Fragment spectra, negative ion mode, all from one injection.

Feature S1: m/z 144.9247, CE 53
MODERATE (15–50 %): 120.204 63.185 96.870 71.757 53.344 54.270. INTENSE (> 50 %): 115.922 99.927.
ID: Reads as inorganic or metal-containing ion. This scan alone may not settle the call. The spectrum may be mixed. Elutes at 1913 s.

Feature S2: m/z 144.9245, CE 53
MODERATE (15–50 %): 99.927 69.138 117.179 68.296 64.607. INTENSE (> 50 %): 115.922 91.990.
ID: Reads as inorganic or metal-containing ion. This scan alone may not settle the call. The spectrum may be mixed. Elutes at 1884 s.

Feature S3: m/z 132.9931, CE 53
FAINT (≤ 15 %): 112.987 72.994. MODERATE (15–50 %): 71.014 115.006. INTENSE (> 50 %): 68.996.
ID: Fragments with one fitting formula: 71.014 C3H3O2-. The spectrum may be mixed. Elutes at 1877 s.

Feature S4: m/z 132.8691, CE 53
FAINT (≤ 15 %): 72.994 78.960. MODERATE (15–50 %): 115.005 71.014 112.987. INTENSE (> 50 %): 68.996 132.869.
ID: Not annotated. The spectrum may be mixed. Elutes at 1900 s.

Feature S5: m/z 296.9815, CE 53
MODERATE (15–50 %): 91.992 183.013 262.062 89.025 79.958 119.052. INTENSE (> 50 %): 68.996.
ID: Ion formula probably C5H4F6NaO6-. Another ion of the same compound would help confirm this. Much of the strong signal is not assigned to this ion. Elutes at 1884 s.

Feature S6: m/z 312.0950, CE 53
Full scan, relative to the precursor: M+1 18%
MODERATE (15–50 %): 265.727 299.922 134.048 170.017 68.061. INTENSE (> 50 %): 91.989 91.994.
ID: Ion formula probably C11H14N5O6-. This scan alone may not settle the call. Much of the strong signal is not assigned to this ion. Elutes at 1888 s.

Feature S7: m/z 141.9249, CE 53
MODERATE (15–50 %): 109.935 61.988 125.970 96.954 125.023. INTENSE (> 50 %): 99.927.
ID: Reads as inorganic or metal-containing ion. This scan alone may not settle the call. Elutes at 1906 s.

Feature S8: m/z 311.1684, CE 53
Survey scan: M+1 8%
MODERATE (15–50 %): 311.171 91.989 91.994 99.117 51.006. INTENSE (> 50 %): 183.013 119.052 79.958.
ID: [M-H]- of C17H28O3S; probably C11-LAS, CCCCCCC(CCCC)c1ccc(S(=O)(=O)O)cc1 or a near isomer. Likely class: Benzene and substituted derivatives. Elutes at 1894 s.
Possible structures for C17H28O3S [M-H]- (probability): 4-undecan-3-ylbenzenesulfonic acid, CCCCCCCCC(CC)c1ccc(S(=O)(=O)O)cc1, p=10%; C11-LAS, CCCCCCC(CCCC)c1ccc(S(=O)(=O)O)cc1, p=7%; 4-undecan-6-ylbenzenesulfonic acid, CCCCCC(CCCCC)c1ccc(S(=O)(=O)O)cc1, p=5%; 4-undecan-2-ylbenzenesulfonic acid, CCCCCCCCCC(C)c1ccc(S(=O)(=O)O)cc1, p=4%; none of these, p=74%
Fragment ions: 183.013 C8H7O3S-; 311.171 precursor

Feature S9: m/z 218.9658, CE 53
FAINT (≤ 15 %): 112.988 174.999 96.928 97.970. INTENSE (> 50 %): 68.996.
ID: Likely 1,1,1,3,3,3-hexafluoropropane-2,2-diol, OC(O)(C(F)(F)F)C(F)(F)F (C3H2F6O2, [M+Cl]-). This scan alone may not settle the call. Elutes at 1900 s.
Possible structures for C3H2F6O2 [M+Cl]- (probability): 1,1,1,3,3,3-hexafluoropropane-2,2-diol, OC(O)(C(F)(F)F)C(F)(F)F, p=76%; none of these, p=24%
Fragment ions: 68.996 CF3-

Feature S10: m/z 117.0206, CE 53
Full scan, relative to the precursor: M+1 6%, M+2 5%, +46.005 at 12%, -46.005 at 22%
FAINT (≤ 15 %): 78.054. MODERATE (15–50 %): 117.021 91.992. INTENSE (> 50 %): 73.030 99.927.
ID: Reads as inorganic or metal-containing ion. This scan alone may not settle the call. Elutes at 1926 s.

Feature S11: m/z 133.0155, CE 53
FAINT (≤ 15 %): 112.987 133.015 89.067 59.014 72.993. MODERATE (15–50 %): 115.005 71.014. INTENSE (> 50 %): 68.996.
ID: Ion formula probably C5HN4O-. This scan alone may not settle the call. Much of the strong signal is not assigned to this ion. The spectrum may be mixed. Elutes at 1893 s.

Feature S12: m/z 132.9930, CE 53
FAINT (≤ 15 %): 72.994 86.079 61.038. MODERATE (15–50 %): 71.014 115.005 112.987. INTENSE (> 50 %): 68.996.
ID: Fragments with one fitting formula: 71.014 C3H3O2-. The spectrum may be mixed. Elutes at 1903 s.

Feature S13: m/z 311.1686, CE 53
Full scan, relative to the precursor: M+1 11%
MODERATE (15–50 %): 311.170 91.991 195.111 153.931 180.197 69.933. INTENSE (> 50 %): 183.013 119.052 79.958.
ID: [M-H]- of C17H28O3S; probably C11-LAS, CCCCCCC(CCCC)c1ccc(S(=O)(=O)O)cc1 or a near isomer. Likely class: Benzene and substituted derivatives. Elutes at 1919 s.
Possible structures for C17H28O3S [M-H]- (probability): 4-undecan-3-ylbenzenesulfonic acid, CCCCCCCCC(CC)c1ccc(S(=O)(=O)O)cc1, p=10%; C11-LAS, CCCCCCC(CCCC)c1ccc(S(=O)(=O)O)cc1, p=7%; 4-undecan-6-ylbenzenesulfonic acid, CCCCCC(CCCCC)c1ccc(S(=O)(=O)O)cc1, p=5%; 4-undecan-2-ylbenzenesulfonic acid, CCCCCCCCCC(C)c1ccc(S(=O)(=O)O)cc1, p=4%; none of these, p=74%
Fragment ions: 183.013 C8H7O3S-; 311.170 precursor

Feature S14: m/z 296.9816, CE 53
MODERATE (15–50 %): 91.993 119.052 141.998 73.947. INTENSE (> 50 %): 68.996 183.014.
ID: Ion formula probably C5H4F6NaO6-. Another ion of the same compound would help confirm this. Elutes at 1910 s.

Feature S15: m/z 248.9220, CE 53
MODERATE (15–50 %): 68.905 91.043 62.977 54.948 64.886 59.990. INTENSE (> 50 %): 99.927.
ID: Reads as inorganic or metal-containing ion. Elutes at 1929 s.

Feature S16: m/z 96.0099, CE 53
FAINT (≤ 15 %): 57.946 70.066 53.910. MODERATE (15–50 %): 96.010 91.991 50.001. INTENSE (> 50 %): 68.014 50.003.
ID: Losses from the precursor: CO to 68.014, CH2O2 to 50.003. Fragments with one fitting formula: 68.014 C3H2NO-. Elutes at 1881 s.

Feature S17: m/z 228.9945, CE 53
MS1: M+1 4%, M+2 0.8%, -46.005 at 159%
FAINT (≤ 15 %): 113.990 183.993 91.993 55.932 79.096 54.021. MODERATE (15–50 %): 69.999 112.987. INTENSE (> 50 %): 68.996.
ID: Ion formula C4H3F6O4-; adduct and structure open. Likely class: Organooxygen compounds. This scan alone may not settle the call. Elutes at 1887 s.
Fragment ions: 68.996 CF3-

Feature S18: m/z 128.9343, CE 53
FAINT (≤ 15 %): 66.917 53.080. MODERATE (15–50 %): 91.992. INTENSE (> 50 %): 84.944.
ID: Reads as inorganic or metal-containing ion. This scan alone may not settle the call. Elutes at 1900 s.

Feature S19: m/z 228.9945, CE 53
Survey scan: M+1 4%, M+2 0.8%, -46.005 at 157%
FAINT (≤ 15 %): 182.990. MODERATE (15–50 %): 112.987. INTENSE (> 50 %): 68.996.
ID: Ion formula probably C4H3F6O4-. Elutes at 1909 s.
Fragment ions: 68.996 CF3-; 182.990 C3HF6O2- (CH2O2 lost)

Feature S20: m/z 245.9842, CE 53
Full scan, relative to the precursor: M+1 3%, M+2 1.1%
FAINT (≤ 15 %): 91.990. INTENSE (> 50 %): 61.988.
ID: Tentative formulas, best first: C4H9NO7PS- (score 0.28, explains 63%). Elutes at 1906 s.

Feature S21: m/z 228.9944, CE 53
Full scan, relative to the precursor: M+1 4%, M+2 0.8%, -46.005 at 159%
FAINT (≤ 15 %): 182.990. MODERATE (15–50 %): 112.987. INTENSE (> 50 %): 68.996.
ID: Ion formula probably C4H3F6O4-. Elutes at 1887 s.
Fragment ions: 68.996 CF3-; 182.990 C3HF6O2- (CH2O2 lost)

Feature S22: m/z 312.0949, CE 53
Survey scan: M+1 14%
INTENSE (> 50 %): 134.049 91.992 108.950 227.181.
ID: Tentatively Adenosine, Nc1ncnc2c1ncn2C1OC(CO)C(O)C1O or a related isomer (C10H13N5O4, [M+HCOO]-). Much of the strong signal is not assigned to this ion. Elutes at 1913 s.

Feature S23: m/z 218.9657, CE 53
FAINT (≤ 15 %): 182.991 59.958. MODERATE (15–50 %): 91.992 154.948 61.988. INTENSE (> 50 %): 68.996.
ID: Ion formula probably C3H2ClF6O2-. This scan alone may not settle the call. Elutes at 1926 s.
Fragment ions: 68.996 CF3-

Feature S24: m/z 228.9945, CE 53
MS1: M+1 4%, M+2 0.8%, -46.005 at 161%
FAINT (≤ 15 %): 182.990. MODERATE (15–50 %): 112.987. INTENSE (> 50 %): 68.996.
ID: Ion formula probably C4H3F6O4-. Elutes at 1932 s.
Fragment ions: 68.996 CF3-; 182.990 C3HF6O2- (CH2O2 lost)

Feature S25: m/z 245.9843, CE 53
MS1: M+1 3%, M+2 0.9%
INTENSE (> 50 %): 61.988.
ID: Tentative formulas, best first: C4H9NO7PS- (score 0.67, explains 65%). Elutes at 1929 s.

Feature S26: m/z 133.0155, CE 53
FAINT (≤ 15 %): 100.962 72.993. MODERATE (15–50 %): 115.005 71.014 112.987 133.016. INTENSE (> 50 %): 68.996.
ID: Ion formula probably C5HN4O-. This scan alone may not settle the call. Much of the strong signal is not assigned to this ion. The spectrum may be mixed. Elutes at 1916 s.

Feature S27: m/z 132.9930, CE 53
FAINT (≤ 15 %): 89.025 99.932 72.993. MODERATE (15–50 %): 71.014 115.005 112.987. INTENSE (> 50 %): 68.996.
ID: Fragments with one fitting formula: 71.014 C3H3O2-. The spectrum may be mixed. Elutes at 1926 s.

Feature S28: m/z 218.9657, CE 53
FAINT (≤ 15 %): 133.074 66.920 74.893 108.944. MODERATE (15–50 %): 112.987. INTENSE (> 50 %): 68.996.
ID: Likely 1,1,1,3,3,3-hexafluoropropane-2,2-diol, OC(O)(C(F)(F)F)C(F)(F)F (C3H2F6O2, [M+Cl]-). This scan alone may not settle the call. Elutes at 1875 s.
Possible structures for C3H2F6O2 [M+Cl]- (probability): 1,1,1,3,3,3-hexafluoropropane-2,2-diol, OC(O)(C(F)(F)F)C(F)(F)F, p=76%; none of these, p=24%
Fragment ions: 68.996 CF3-

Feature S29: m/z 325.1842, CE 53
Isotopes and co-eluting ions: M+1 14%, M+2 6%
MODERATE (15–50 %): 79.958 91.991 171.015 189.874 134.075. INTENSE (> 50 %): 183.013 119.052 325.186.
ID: C18H29O3S-; most likely C18H30O3S as [M-H]-. No structure assigned. Likely class: Benzene and substituted derivatives. Elutes at 1887 s.
Possible structures for C18H30O3S [M-H]- (probability): 4-dodecan-3-ylbenzenesulfonic acid, CCCCCCCCCC(CC)c1ccc(S(=O)(=O)O)cc1, p=7%; 4-dodecan-5-ylbenzenesulfonic acid, CCCCCCCC(CCCC)c1ccc(S(=O)(=O)O)cc1, p=4%; 4-dodecan-2-ylbenzenesulfonic acid, CCCCCCCCCCC(C)c1ccc(S(=O)(=O)O)cc1, p=4%; 4-dodecan-4-ylbenzenesulfonic acid, CCCCCCCCC(CCC)c1ccc(S(=O)(=O)O)cc1, p=4%; 4-dodecan-6-ylbenzenesulfonic acid, CCCCCCC(CCCCC)c1ccc(S(=O)(=O)O)cc1, p=4%; none of these, p=77%
Fragment ions: 134.075 C9H10O-•; 183.013 C8H7O3S-; 325.186 precursor

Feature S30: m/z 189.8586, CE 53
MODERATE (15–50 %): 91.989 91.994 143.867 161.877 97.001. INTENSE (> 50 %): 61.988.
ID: Reads as inorganic or metal-containing ion. This scan alone may not settle the call. Elutes at 1884 s.

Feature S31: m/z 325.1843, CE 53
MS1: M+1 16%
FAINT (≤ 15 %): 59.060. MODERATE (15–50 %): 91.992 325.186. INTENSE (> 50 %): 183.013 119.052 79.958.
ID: C18H29O3S-; most likely C18H30O3S as [M-H]-. No structure assigned. Likely class: Benzene and substituted derivatives. Elutes at 1913 s.
Possible structures for C18H30O3S [M-H]- (probability): 4-dodecan-3-ylbenzenesulfonic acid, CCCCCCCCCC(CC)c1ccc(S(=O)(=O)O)cc1, p=7%; 4-dodecan-5-ylbenzenesulfonic acid, CCCCCCCC(CCCC)c1ccc(S(=O)(=O)O)cc1, p=4%; 4-dodecan-2-ylbenzenesulfonic acid, CCCCCCCCCCC(C)c1ccc(S(=O)(=O)O)cc1, p=4%; 4-dodecan-4-ylbenzenesulfonic acid, CCCCCCCCC(CCC)c1ccc(S(=O)(=O)O)cc1, p=4%; 4-dodecan-6-ylbenzenesulfonic acid, CCCCCCC(CCCCC)c1ccc(S(=O)(=O)O)cc1, p=4%; none of these, p=77%
Fragment ions: 183.013 C8H7O3S-; 325.186 precursor

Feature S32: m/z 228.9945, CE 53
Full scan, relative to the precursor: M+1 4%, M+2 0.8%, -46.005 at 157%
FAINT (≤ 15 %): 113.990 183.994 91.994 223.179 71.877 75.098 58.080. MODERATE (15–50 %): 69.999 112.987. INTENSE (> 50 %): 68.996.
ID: Ion formula C4H3F6O4-; adduct and structure open. Likely class: Organooxygen compounds. This scan alone may not settle the call. Elutes at 1909 s.
Fragment ions: 68.996 CF3-

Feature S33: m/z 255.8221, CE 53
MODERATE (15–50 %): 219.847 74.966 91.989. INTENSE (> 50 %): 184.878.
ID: Reads as inorganic or metal-containing ion. Elutes at 1913 s.

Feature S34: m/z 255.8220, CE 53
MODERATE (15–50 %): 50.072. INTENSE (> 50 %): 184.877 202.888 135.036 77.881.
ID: Reads as inorganic or metal-containing ion. Elutes at 1887 s.

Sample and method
Organism: Mus musculus
Acquired on: Thermo Q Exactive Orbitrap
Study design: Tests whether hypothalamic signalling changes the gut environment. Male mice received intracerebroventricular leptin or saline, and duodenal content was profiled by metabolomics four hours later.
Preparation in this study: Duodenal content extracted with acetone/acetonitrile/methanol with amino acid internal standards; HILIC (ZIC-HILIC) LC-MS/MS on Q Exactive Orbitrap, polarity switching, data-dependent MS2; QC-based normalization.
Sample metadata: time: 4 h after injection; material: duodenum intestinal content; treatment: vehicle (saline); treatment group: Vehicle
Study: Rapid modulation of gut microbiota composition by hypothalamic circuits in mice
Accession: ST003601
